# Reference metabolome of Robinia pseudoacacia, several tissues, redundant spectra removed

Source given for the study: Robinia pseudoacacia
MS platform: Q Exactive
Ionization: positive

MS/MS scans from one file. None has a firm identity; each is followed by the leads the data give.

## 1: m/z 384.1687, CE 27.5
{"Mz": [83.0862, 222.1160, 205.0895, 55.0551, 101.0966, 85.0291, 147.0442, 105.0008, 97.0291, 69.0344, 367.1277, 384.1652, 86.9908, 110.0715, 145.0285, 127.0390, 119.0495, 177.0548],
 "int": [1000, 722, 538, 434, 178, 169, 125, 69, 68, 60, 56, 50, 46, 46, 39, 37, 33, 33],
 "assignment": ["C6H11+", "C9H20NO3S+", "C9H17O3S+", "C4H7+", "C6H13O+", "C4H5O2+", "C9H7O2+", "C3H5O2S+", "C5H5O2+", "C4H5O+", "", "C15H30NO8S+ precursor", "C3H3OS+", "", "", "", "", ""]}
Which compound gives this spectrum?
C15H30NO8S+; most likely C15H29NO8S as [M+H]+. No structure assigned.
Possible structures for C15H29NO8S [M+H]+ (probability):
  NC(CSCCCCCCOC1OC(CO)C(O)C(O)C1O)C(=O)O (in silico) (0.18)
  something else (0.82)

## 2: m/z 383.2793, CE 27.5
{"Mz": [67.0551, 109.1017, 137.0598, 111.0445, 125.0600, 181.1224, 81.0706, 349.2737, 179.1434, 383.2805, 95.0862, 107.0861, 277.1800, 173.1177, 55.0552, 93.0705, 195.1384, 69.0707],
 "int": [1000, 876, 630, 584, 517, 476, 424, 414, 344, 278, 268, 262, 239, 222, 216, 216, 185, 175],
 "assignment": ["C5H7+", "C8H13+", "C8H9O2+", "C6H7O2+", "C7H9O2+", "C11H17O2+", "C6H9+", "", "C12H19O+", "C22H39O5+ precursor", "C7H11+", "C8H11+", "", "C9H17O3+", "C4H7+", "C7H9+", "C12H19O2+", "C5H9+"]}
What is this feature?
C22H39O5+; most likely C22H38O5 as [M+H]+. No structure assigned.

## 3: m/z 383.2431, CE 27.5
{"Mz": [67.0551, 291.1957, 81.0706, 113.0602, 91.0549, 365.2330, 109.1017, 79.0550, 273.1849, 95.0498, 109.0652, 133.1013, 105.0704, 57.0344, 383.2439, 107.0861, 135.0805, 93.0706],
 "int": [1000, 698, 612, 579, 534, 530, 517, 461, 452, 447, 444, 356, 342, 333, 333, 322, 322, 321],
 "assignment": ["C5H7+", "C18H27O3+ (C3H8O3 lost)", "C6H9+", "C6H9O2+", "C7H7+", "C21H33O5+ (H2O lost)", "C8H13+", "C6H7+", "C18H25O2+", "C6H7O+", "C7H9O+", "C10H13+", "C8H9+", "C3H5O+", "C21H35O6+ precursor", "C8H11+", "C9H11O+", "C7H9+"]}
Identity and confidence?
Best ion formula, uncertain: C21H35O6+.

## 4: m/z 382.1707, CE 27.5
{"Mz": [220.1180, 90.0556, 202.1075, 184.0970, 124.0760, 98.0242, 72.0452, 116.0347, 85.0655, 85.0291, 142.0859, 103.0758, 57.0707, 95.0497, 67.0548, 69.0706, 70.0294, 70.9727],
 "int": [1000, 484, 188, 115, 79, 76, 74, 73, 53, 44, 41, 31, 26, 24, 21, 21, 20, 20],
 "assignment": ["C9H18NO5+", "C3H8NO2+", "C9H16NO4+", "C9H14NO3+", "C7H10NO+", "C4H4NO2+", "C3H6NO+", "C4H6NO3+", "C5H9O+", "C4H5O2+", "C7H12NO2+", "", "", "", "", "", "", ""]}
Annotation?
[M+H]+ of C15H27NO10; a weak lead is CC(C)(COC1OC(CO)C(O)C(O)C1O)C(O)C(=O)NCCC(=O)O or something close to it. Likely class: Fatty Acyls.
Possible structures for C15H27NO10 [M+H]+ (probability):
  CC(C)(COC1OC(CO)C(O)C(O)C1O)C(O)C(=O)NCCC(=O)O (0.23)
  something else (0.77)

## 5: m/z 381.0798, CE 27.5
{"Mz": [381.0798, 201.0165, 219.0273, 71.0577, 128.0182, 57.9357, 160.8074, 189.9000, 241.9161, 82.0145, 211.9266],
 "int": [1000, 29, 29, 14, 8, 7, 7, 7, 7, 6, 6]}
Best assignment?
Best ion formula, uncertain: C15H18NaO10+.

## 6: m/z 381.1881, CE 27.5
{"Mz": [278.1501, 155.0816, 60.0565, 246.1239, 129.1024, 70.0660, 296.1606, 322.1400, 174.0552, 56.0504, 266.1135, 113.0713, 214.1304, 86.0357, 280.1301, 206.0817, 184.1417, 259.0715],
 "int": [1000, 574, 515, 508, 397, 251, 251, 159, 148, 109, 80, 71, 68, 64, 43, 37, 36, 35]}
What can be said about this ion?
Fragments with one fitting formula: 155.0816 C7H11N2O2+, 129.1024 C6H13N2O+, 113.0713 C5H9N2O+. Ranked ion formulas (unconfirmed): C16H25N6O5+ (score 0.45, explains 82%). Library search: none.

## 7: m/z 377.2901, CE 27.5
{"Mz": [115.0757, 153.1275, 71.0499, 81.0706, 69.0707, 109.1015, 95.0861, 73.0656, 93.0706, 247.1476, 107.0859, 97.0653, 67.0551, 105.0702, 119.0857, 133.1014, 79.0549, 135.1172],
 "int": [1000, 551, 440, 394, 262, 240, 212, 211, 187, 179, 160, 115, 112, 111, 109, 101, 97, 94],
 "assignment": ["C6H11O2+", "C10H17O+", "C4H7O+", "C6H9+", "C5H9+", "C8H13+", "C7H11+", "C4H9O+", "C7H9+", "", "C8H11+", "C6H9O+", "C5H7+", "C8H9+", "C9H11+", "C10H13+", "C6H7+", "C10H15+"]}
What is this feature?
Best ion formula, uncertain: C20H41O6+.
Possible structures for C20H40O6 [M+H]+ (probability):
  CCC(CO)CCC(O)C(C)C(O)CC(=O)CCC(C)C(O)CC(C)O (0.14)
  something else (0.86)

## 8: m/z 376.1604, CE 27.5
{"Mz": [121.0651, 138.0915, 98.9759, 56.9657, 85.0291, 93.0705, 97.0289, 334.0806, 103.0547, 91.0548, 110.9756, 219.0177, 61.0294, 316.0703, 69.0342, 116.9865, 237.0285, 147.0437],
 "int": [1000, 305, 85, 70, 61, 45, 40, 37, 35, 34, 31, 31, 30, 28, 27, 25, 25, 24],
 "assignment": ["C8H9O+", "C8H12NO+", "", "", "C4H5O2+", "C7H9+", "C5H5O2+", "", "", "", "", "", "", "", "", "", "", ""]}
Which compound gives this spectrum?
Best ion formula, uncertain: C16H26NO9+.
